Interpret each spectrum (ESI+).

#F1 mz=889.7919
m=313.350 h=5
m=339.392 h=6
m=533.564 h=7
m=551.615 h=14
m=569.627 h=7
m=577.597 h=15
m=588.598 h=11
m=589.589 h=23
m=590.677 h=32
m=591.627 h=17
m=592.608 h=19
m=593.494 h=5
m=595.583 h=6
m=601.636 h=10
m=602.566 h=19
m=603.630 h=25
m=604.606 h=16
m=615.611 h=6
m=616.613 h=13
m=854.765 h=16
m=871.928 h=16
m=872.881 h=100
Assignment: Tentative composition C55H105N2O6+. Another ion of the same compound would help confirm this. Retention time: 4182 s.

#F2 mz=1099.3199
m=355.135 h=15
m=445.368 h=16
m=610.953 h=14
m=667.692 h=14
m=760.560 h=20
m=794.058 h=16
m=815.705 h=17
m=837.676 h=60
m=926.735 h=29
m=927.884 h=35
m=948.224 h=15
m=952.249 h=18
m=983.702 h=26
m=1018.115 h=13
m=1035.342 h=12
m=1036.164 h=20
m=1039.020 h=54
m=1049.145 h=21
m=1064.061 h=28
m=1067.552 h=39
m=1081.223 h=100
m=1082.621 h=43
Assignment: Tentative composition C50H60NaO26+. Some main peaks are unassigned, so the spectrum may be mixed. Retention time: 4043 s.

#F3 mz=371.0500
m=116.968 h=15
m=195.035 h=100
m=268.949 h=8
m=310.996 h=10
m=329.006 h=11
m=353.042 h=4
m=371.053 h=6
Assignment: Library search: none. Formula candidates: C15H16FN2O4S2+ 0.33. Retention time: 4483 s.

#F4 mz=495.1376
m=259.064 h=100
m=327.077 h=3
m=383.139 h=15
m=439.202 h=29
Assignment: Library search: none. Formula candidates: C20H28N2NaO9S+ 0.16. Retention time: 5013 s.

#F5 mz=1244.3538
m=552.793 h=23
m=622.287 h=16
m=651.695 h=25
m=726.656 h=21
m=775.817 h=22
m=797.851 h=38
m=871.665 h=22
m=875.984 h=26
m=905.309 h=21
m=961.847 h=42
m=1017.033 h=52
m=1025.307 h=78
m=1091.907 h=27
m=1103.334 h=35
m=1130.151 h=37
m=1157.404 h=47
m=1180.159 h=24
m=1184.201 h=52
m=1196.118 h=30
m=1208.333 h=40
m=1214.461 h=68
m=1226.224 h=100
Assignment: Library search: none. No formula scored well. Precursor loses 2 H2O to 1208.333, C2H8NO4P to 1103.334. Retention time: 4130 s.

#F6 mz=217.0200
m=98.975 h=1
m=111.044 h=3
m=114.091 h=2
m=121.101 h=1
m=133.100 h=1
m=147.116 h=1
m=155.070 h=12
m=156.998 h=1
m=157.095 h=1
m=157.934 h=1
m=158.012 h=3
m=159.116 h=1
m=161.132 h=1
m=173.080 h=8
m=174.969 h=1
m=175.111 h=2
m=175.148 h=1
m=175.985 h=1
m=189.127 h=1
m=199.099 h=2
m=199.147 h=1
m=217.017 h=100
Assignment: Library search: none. No formula scored well. Retention time: 4720 s.

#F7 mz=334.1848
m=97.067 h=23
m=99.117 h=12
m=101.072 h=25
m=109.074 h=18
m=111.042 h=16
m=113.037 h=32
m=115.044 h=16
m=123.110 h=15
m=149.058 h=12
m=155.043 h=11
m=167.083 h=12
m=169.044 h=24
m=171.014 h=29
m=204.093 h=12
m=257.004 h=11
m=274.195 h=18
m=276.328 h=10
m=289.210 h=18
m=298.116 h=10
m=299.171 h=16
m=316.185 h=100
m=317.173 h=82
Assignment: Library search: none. No formula scored well. Small ions: 113.037 C9H5+, 99.117 C7H15+. Retention time: 4724 s.

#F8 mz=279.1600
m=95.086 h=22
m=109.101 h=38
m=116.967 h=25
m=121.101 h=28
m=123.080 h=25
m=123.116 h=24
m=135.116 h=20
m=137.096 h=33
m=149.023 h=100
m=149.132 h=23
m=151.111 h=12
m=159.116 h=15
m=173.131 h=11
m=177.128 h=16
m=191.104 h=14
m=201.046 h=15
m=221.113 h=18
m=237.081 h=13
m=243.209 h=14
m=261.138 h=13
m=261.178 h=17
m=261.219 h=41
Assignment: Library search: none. No formula scored well. Small ions: 159.116 C12H15+, 151.111 C10H15O+, 149.132 C11H17+, 137.096 C9H13O+, 135.116 C10H15+, 123.116 C9H15+, 123.080 C8H11O+, 121.101 C9H13+, 109.101 C8H13+, 95.086 C7H11+. Retention time: 5030 s.

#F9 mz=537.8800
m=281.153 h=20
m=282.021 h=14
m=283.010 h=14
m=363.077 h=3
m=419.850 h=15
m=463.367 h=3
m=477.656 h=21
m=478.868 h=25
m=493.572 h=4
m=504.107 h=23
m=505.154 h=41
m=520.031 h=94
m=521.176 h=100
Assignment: Likely inorganic or metal-containing ion. A better scan would help confirm this. Retention time: 5401 s.

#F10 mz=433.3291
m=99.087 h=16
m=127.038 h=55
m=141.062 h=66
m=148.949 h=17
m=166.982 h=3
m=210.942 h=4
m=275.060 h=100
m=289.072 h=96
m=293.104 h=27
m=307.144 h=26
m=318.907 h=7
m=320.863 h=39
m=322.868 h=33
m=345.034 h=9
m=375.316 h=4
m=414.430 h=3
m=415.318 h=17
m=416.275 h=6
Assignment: Tentative composition C27H45O4+. Some main peaks are unassigned, so the spectrum may be mixed. Retention time: 4023 s.

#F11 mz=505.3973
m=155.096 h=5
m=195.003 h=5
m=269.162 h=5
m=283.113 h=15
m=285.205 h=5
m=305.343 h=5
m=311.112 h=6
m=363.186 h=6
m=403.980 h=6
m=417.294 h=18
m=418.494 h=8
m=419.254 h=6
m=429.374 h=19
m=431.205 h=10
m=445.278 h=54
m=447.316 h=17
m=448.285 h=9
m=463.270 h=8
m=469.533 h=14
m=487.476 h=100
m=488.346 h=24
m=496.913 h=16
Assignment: Tentative composition C30H53N2O4+. A better scan would help confirm this. Some main peaks are unassigned, so the spectrum may be mixed. Retention time: 4811 s.

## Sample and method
Organism or sample type: Mus musculus
MS platform: LTQ Orbitrap Velos
Run details: method: lipidomics LC-MS/MS positive mode, LTQ Orbitrap Velos; time: 4 days; material: lung
Study: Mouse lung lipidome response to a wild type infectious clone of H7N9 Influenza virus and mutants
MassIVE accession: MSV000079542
